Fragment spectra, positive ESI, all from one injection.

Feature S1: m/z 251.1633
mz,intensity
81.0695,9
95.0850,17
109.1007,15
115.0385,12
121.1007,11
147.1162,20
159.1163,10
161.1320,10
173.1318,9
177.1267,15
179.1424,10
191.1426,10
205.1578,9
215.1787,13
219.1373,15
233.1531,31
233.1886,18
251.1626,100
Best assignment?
C15H23O3+; most likely C15H22O3 as [M+H]+. No structure assigned. RT 451 s.
Peaks: 81.0695 C6H9+; 95.0850 C7H11+; 109.1007 C8H13+; 115.0385 C5H7O3+; 121.1007 C9H13+; 147.1162 C11H15+; 159.1163 C12H15+ loss of C3H8O3; 161.1320 C12H17+ loss of C3H6O3; 173.1318 C13H17+ loss of C2H6O3; 177.1267 C12H17O+ loss of C3H6O2; 179.1424 C12H19O+ loss of C3H4O2; 191.1426 C13H19O+ loss of C2H4O2; 205.1578 C14H21O+ loss of CH2O2; 219.1373 C14H19O2+ loss of CH4O; 233.1531 C15H21O2+ loss of H2O; 251.1626 C15H23O3+ (precursor)

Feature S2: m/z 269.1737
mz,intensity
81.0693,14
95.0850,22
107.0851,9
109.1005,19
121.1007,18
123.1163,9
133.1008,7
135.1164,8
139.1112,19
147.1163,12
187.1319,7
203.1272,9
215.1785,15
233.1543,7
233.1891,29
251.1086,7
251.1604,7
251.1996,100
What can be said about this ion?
The ion is C15H25O4+. RT 452 s.

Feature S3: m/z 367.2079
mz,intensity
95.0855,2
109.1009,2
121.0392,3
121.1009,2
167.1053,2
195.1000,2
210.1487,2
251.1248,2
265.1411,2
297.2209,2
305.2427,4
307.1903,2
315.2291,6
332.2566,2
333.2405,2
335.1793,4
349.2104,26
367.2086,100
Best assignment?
Tentative composition C18H32NaO6+. This scan alone may not settle the call. RT 453 s.

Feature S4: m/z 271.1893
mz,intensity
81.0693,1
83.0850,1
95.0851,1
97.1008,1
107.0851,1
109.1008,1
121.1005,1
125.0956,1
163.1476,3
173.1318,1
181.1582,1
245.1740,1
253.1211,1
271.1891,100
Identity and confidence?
[M+H]+ of C15H26O4, probably Ethylene brassylate, O=C1CCCCCCCCCCCC(=O)OCCO1. Likely class: Carboxylic acids and derivatives. RT 454 s.
Peaks: 81.0693 C6H9+; 83.0850 C6H11+; 95.0851 C7H11+; 97.1008 C7H13+; 107.0851 C8H11+; 109.1008 C8H13+; 121.1005 C9H13+; 125.0956 C8H13O+; 163.1476 C12H19+; 173.1318 C13H17+ loss of C2H10O4; 181.1582 C12H21O+ loss of C3H6O3; 245.1740 C13H25O4+ loss of C2H2; 271.1891 C15H27O4+ (precursor)
Ranked candidates for C15H26O4 [M+H]+: 77% Ethylene brassylate, O=C1CCCCCCCCCCCC(=O)OCCO1; 23% something else

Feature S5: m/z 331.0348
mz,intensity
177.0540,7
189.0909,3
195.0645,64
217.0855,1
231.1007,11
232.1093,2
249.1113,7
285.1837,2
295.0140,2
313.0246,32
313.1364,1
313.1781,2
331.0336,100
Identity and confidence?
Neutral losses: H2O to 313.0246. Candidate ion formulas, none certain: C13H12N2NaO5S+ (score 0.52, explains 52%); C17H12ClO5+ (score 0.17, explains 50%). Top candidate: [M+Na]+ of C13H12N2O5S. Assuming C13H12N2NaO5S+: fragments: 313.0246 C13H10N2NaO4S+, 195.0645 C10H11O4+, 177.0540 C10H9O3+. RT 455 s.

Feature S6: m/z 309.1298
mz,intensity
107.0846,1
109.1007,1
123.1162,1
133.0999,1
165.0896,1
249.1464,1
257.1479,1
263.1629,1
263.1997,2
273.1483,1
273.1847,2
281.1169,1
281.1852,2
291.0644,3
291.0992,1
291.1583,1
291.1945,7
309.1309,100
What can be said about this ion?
Tentative composition C14H22NaO6+. Another ion of the same compound would help confirm this. RT 458 s.

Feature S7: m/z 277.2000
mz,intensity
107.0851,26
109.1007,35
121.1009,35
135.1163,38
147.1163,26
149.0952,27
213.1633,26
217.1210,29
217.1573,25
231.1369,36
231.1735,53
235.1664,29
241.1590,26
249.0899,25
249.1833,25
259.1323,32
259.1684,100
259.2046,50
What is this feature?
Tentative composition C14H29O5+. This spectrum alone may not be enough to confirm it. RT 459 s.

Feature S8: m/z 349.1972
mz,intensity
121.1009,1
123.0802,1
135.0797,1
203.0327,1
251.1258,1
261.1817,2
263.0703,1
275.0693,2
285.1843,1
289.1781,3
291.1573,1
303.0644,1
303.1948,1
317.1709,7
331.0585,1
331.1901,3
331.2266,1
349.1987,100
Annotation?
Tentative composition C18H30NaO5+. RT 472 s.
Peaks: 121.1009 C9H13+; 123.0802 C8H11O+; 135.0797 C9H11O+; 261.1817 C15H26NaO2+ loss of C3H4O3; 289.1781 C18H25O3+ loss of H5NaO2; 317.1709 C17H26NaO4+ loss of CH4O; 349.1987 C18H30NaO5+ (precursor)

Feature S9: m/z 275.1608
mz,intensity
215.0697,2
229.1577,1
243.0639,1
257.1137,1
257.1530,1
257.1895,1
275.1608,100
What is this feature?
The ion is C15H24NaO3+. Another ion of the same compound would help confirm this. RT 473 s.

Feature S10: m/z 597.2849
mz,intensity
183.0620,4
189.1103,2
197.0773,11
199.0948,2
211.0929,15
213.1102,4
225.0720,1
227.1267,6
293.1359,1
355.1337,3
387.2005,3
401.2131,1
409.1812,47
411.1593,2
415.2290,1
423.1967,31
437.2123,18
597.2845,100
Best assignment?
Tentative composition C28H46NaO12+. RT 477 s.
Peaks: 183.0620 C7H12NaO4+; 197.0773 C8H14NaO4+; 211.0929 C9H16NaO4+; 227.1267 C12H19O4+; 387.2005 C19H31O8+; 409.1812 C19H30NaO8+; 423.1967 C20H32NaO8+; 437.2123 C21H34NaO8+; 597.2845 C28H46NaO12+ (precursor)

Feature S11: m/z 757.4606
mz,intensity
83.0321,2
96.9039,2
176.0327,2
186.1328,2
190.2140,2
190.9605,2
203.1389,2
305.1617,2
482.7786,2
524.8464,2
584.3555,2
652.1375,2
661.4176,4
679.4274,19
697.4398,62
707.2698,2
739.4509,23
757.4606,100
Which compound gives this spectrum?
C42H65N2O10+; most likely C42H64N2O10 as [M+H]+. No structure assigned. RT 482 s.
Peaks: 661.4176 C40H57N2O6+ loss of C2H8O4; 679.4274 C40H59N2O7+ loss of C2H6O3; 697.4398 C40H61N2O8+ loss of C2H4O2; 739.4509 C42H63N2O9+ loss of H2O; 757.4606 C42H65N2O10+ (precursor)
Ranked candidates for C42H64N2O10 [M+H]+: 5% CNCCNCC1(O)C2OC(=O)C=C2C2C(CC3(O)C2(C)CCC2C3(O)CC3CC(C(C)C4CCCC4)CCC4C(O)CCC2(C=O)C34OC(C)=O)C1O (in silico); 3% CNCCNCC1(O)C2OC(=O)C=C2C2C(CC3(OC(C)=O)C2(C)CCC2C3(O)CC3CC(C(C)C4CCCC4)CCC4C(O)CCC2(C=O)C34O)C1O (in silico); 3% CNCCNCC1(O)C2OC(=O)C=C2C2C(CC3(O)C2(C)CCC2C3(O)CC3CC(C(C)C4CCCC4)CCC4C(OC(C)=O)CCC2(C=O)C34O)C1O (in silico); 89% something else

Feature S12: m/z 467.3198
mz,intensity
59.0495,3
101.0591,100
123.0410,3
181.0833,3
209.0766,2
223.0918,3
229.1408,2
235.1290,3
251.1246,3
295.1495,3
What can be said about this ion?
Tentative composition C23H47O9+. Another ion of the same compound would help confirm this. RT 482 s.
Peaks: 101.0591 C5H9O2+

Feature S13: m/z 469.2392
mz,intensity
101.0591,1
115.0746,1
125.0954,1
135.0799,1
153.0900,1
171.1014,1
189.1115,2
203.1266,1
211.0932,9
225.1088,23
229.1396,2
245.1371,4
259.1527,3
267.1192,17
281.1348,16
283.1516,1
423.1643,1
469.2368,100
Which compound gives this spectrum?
Tentative composition C22H38NaO9+. RT 483 s.
Peaks: 189.1115 C9H17O4+; 211.0932 C9H16NaO4+; 225.1088 C10H18NaO4+; 229.1396 C10H22NaO4+; 245.1371 C12H21O5+; 259.1527 C13H23O5+; 267.1192 C12H20NaO5+; 281.1348 C13H22NaO5+; 469.2368 C22H38NaO9+ (precursor)

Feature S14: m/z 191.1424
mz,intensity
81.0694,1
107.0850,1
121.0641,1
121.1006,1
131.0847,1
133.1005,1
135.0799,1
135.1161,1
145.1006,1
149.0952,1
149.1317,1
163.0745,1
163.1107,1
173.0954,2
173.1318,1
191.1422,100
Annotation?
The ion is C13H19O+. RT 484 s.
Peaks: 81.0694 C6H9+; 107.0850 C8H11+ loss of C5H8O; 121.0641 C8H9O+ loss of C5H10; 121.1006 C9H13+ loss of C4H6O; 131.0847 C10H11+ loss of C3H8O; 133.1005 C10H13+ loss of C3H6O; 135.0799 C9H11O+ loss of C4H8; 135.1161 C10H15+ loss of C3H4O; 145.1006 C11H13+ loss of C2H6O; 149.0952 C10H13O+ loss of C3H6; 149.1317 C11H17+ loss of C2H2O; 163.1107 C11H15O+ loss of C2H4; 173.1318 C13H17+ loss of H2O; 191.1422 C13H19O+ (precursor)

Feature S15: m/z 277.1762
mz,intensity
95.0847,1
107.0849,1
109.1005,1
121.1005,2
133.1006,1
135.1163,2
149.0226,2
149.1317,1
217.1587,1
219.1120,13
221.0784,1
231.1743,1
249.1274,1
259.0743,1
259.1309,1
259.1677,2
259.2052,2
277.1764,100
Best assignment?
The ion is C15H26NaO3+. Another ion of the same compound would help confirm this. RT 486 s.

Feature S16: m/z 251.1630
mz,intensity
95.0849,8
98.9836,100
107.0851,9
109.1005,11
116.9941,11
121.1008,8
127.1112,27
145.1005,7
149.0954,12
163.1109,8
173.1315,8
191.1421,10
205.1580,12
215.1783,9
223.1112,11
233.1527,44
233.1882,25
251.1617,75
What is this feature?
The ion is C15H23O3+. RT 489 s.

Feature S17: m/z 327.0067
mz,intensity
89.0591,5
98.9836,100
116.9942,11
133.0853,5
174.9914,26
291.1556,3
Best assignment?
Tentative composition C9H19Cl3O4P+. Likely class: Organic phosphoric acids and derivatives. RT 490 s.
Ranked candidates for C9H18Cl3O4P [M+H]+: 30% Tris(1-chloro-2-propyl)phosphate, CC(CCl)OP(=O)(OC(C)CCl)OC(C)CCl; 4% Tris(2-chloropropyl) phosphate, CC(Cl)COP(=O)(OCC(C)Cl)OCC(C)Cl; 66% something else

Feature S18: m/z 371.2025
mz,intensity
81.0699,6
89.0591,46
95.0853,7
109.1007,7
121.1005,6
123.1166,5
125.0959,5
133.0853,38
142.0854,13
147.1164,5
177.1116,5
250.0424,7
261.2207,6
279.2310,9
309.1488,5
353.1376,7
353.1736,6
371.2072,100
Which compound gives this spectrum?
By mass alone: 147.1164 C11H15+, 142.0854 C7H12NO2+, 133.0853 C6H13O3+, 125.0959 C8H13O+, 123.1166 C9H15+, 121.1005 C9H13+, 109.1007 C8H13+, 95.0853 C7H11+, 89.0591 C4H9O2+, 81.0699 C6H9+. RT 492 s.

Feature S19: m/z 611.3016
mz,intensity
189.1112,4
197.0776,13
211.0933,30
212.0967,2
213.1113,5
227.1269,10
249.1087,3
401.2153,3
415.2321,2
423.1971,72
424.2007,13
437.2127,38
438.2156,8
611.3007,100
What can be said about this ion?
Tentative composition C29H48NaO12+. RT 494 s.
Peaks: 189.1112 C9H17O4+; 197.0776 C8H14NaO4+; 211.0933 C9H16NaO4+; 213.1113 C11H17O4+; 227.1269 C12H19O4+; 401.2153 C20H33O8+; 423.1971 C20H32NaO8+; 437.2127 C21H34NaO8+; 611.3007 C29H48NaO12+ (precursor)

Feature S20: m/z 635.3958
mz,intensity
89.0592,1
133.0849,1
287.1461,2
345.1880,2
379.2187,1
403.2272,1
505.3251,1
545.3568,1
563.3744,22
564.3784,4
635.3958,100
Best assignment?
C30H60NaO12+; most likely C30H60O12 as [M+Na]+. No structure assigned. Another ion of the same compound would help confirm this. RT 498 s.
Peaks: 89.0592 C4H9O2+; 287.1461 C12H24NaO6+; 345.1880 C15H30NaO7+; 563.3744 C27H56NaO10+ loss of C3H4O2; 635.3958 C30H60NaO12+ (precursor)

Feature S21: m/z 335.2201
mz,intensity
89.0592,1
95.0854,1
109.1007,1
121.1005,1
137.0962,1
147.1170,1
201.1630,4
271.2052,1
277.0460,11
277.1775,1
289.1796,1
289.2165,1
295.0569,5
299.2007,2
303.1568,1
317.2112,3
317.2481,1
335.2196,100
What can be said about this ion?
C20H31O4+; most likely C20H30O4 as [M+H]+. No structure assigned. RT 502 s.

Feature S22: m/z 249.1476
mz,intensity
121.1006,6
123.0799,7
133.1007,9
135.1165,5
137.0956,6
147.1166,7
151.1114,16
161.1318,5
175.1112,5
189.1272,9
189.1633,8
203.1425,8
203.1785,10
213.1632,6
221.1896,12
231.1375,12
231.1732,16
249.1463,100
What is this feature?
C15H21O3+; most likely C15H20O3 as [M+H]+. No structure assigned. RT 504 s.
Peaks: 121.1006 C9H13+; 123.0799 C8H11O+; 133.1007 C10H13+; 135.1165 C10H15+; 137.0956 C9H13O+; 147.1166 C11H15+; 151.1114 C10H15O+ loss of C5H6O2; 161.1318 C12H17+ loss of C3H4O3; 175.1112 C12H15O+ loss of C3H6O2; 189.1272 C13H17O+ loss of C2H4O2; 203.1425 C14H19O+ loss of CH2O2; 231.1375 C15H19O2+ loss of H2O; 249.1463 C15H21O3+ (precursor)

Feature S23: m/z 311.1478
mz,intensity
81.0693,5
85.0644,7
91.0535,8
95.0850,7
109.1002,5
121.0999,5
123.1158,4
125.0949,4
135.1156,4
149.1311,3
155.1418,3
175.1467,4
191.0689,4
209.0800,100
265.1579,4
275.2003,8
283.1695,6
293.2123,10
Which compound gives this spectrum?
Tentative composition C16H23O6+. RT 505 s.
Peaks: 81.0693 C6H9+; 85.0644 C5H9O+; 91.0535 C7H7+; 95.0850 C7H11+; 109.1002 C8H13+; 121.0999 C9H13+; 123.1158 C9H15+; 125.0949 C8H13O+; 191.0689 C11H11O3+; 209.0800 C11H13O4+

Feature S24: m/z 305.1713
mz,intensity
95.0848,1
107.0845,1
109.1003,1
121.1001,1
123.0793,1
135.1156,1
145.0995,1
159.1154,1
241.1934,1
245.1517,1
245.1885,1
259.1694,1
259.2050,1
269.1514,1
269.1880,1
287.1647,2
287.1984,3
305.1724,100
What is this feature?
Tentative composition C16H26NaO4+. This scan alone may not settle the call. RT 505 s.

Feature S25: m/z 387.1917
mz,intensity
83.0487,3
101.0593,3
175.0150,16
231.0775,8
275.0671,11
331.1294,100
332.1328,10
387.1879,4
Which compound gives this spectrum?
Tentative composition C21H32KO4+. Another ion of the same compound would help confirm this. RT 506 s.
Peaks: 175.0150 C8H8KO2+; 231.0775 C12H16KO2+; 275.0671 C13H16KO4+; 331.1294 C17H24KO4+ loss of C4H8; 387.1879 C21H32KO4+ (precursor)

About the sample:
Source given for the study: environmental samples
Instrument: LTQ Orbitrap Elite
Study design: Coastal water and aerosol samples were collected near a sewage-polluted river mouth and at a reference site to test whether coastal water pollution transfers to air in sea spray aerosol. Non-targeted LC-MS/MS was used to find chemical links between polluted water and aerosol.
Material: sea spray aerosol on filter
Title: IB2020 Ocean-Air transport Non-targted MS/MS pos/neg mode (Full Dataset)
